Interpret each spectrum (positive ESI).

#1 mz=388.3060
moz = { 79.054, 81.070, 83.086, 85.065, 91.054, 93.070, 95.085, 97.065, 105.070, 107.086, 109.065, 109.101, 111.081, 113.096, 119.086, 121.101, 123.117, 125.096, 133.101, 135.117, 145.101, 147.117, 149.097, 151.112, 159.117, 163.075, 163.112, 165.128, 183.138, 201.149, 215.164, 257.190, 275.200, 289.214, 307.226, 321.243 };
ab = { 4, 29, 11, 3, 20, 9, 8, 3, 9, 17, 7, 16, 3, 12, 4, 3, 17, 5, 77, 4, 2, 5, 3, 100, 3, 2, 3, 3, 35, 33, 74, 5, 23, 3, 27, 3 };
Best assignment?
C21H42NO5+; most likely C21H38O5 as [M+NH4]+. No structure assigned. tR 5.5 min.

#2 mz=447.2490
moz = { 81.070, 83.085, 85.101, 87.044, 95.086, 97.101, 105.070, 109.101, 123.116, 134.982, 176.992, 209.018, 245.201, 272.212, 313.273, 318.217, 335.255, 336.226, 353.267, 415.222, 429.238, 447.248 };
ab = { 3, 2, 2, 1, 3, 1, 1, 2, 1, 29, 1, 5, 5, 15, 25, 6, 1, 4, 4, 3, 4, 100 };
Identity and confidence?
Fragments: 313.273 C19H37O3+, 134.982 CH5NaO4P+. Tentatively CCCCCCCCCCCCCCCC(=O)OCC(O)COP(=O)(O)OC or a related isomer (C20H41O7P, [M+Na]+). Likely class: Glycerophospholipids. tR 5.6 min.
Ranked candidates for C20H41O7P [M+Na]+: CCCCCCCCCCCCCCCC(=O)OCC(O)COP(=O)(O)OC (0.61) | CCCCCCCCCCCCCCCC(=O)OC(CO)COP(=O)(O)OC (in silico) (0.04) | other (0.35)

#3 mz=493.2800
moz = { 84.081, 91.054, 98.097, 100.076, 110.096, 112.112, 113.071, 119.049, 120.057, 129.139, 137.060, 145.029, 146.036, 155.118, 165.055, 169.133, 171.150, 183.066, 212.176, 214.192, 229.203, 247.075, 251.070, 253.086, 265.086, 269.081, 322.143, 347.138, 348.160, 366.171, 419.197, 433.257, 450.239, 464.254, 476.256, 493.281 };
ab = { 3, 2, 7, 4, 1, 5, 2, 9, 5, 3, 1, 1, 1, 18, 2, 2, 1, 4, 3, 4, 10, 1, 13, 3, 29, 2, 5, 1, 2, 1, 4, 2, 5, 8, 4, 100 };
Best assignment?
Tentatively O=C1C2c3cc(ccc3OC2c2ccc(O)cc2)C2CC(O)=NCCCN1CCCCNCCCN2 or a related isomer (C28H36N4O4, [M+H]+). tR 5.6 min.
Ranked candidates for C28H36N4O4 [M+H]+: O=C1C2c3cc(ccc3OC2c2ccc(O)cc2)C2CC(O)=NCCCN1CCCCNCCCN2 (0.35) | O=C1CC2NCCCNCCCCN(CCCN1)C(=O)C=Cc1ccc(O)c(c1)Oc1ccc2cc1 (0.12) | O=C1CC2NCCCNCCCCN(CCCN1)C(=O)C1c3c(cccc32)OC1c1ccc(O)cc1 (0.11) | O=C1CC2NCCCCNCCCN(CCCN1)C(=O)C1c3cc2ccc3OC1c1ccc(O)cc1 (0.06) | other (0.36)

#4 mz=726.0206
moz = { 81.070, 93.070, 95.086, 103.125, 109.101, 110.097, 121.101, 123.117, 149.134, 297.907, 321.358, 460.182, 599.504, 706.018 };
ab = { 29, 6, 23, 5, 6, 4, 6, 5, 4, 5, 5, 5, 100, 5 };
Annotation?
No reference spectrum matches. Formula: undetermined. Low-mass fragments fit 109.101 C8H13+, 95.086 C7H11+, 81.070 C6H9+. tR 6.1 min.

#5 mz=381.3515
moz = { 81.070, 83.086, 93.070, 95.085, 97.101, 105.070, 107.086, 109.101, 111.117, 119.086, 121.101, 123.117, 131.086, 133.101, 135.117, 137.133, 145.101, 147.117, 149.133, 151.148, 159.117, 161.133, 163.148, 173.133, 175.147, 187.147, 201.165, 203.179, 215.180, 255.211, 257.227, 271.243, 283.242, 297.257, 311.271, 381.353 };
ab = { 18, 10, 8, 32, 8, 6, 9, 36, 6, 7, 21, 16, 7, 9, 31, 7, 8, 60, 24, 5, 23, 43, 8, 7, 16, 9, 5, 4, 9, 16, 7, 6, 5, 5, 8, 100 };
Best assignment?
C28H45+; most likely C28H46O as [M+H-H2O]+. No structure assigned. tR 7.1 min.
Ranked candidates for C28H46O [M+H-H2O]+: 24-Methylenecholesterol, C=C(CCC(C)C1CCC2C3CC=C4CC(O)CCC4(C)C3CCC12C)C(C)C (0.12) | other (0.88)

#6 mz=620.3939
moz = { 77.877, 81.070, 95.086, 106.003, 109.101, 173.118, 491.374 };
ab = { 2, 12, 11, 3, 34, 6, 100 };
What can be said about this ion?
Fragments: 491.374 C30H51O5+, 109.101 C8H13+, 95.086 C7H11+, 81.070 C6H9+. Ion formula probably C31H59NO9P+. tR 7.1 min.
Ranked candidates for C31H55O9P [M+NH4]+: CCCCCC=CCC=CCCCCCCCC(=O)OCC(COP(=O)(O)OC)OC(=O)CCCCCCCC=O (in silico) (0.13) | CCCCCC=CCC=CCCCCCCCC(=O)OC(COC(=O)CCCCCCCC=O)COP(=O)(O)OC (in silico) (0.03) | other (0.84)

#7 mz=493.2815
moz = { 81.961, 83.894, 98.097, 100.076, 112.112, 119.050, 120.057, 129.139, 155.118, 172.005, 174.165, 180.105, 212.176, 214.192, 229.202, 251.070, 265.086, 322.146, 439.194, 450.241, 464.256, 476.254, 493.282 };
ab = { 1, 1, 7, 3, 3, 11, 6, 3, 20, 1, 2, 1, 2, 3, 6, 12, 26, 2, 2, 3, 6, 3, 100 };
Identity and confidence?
Tentatively O=C1C2c3cc(ccc3OC2c2ccc(O)cc2)C2CC(O)=NCCCN1CCCCNCCCN2 or a related isomer (C28H36N4O4, [M+H]+). Likely class: 2-arylbenzofuran flavonoids. tR 7.3 min.
Ranked candidates for C28H36N4O4 [M+H]+: O=C1C2c3cc(ccc3OC2c2ccc(O)cc2)C2CC(O)=NCCCN1CCCCNCCCN2 (0.35) | O=C1CC2NCCCNCCCCN(CCCN1)C(=O)C=Cc1ccc(O)c(c1)Oc1ccc2cc1 (0.12) | O=C1CC2NCCCNCCCCN(CCCN1)C(=O)C1c3c(cccc32)OC1c1ccc(O)cc1 (0.11) | O=C1CC2NCCCCNCCCN(CCCN1)C(=O)C1c3cc2ccc3OC1c1ccc(O)cc1 (0.06) | other (0.36)

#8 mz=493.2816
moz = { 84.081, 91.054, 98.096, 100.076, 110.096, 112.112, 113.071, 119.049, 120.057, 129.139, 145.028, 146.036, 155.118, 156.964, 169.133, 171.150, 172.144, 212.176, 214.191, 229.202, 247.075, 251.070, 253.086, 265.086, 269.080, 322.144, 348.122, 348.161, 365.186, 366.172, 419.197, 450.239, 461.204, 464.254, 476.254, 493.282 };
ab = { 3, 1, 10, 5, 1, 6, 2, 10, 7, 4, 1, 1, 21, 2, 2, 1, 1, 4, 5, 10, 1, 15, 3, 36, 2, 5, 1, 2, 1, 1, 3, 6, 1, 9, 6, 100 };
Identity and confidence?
Tentatively O=C1C2c3cc(ccc3OC2c2ccc(O)cc2)C2CC(O)=NCCCN1CCCCNCCCN2 or a related isomer (C28H36N4O4, [M+H]+). Likely class: 2-arylbenzofuran flavonoids. tR 7.7 min.
Ranked candidates for C28H36N4O4 [M+H]+: O=C1C2c3cc(ccc3OC2c2ccc(O)cc2)C2CC(O)=NCCCN1CCCCNCCCN2 (0.35) | O=C1CC2NCCCNCCCCN(CCCN1)C(=O)C=Cc1ccc(O)c(c1)Oc1ccc2cc1 (0.12) | O=C1CC2NCCCNCCCCN(CCCN1)C(=O)C1c3c(cccc32)OC1c1ccc(O)cc1 (0.11) | O=C1CC2NCCCCNCCCN(CCCN1)C(=O)C1c3cc2ccc3OC1c1ccc(O)cc1 (0.06) | other (0.36)

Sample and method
Organism: Zea mays, Bacillus subtilis
Acquired on: Q-Exactive
Preparation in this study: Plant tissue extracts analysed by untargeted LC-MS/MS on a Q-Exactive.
Sample metadata: material: sprout; time: time point T4
Study: Corn Time Laps II
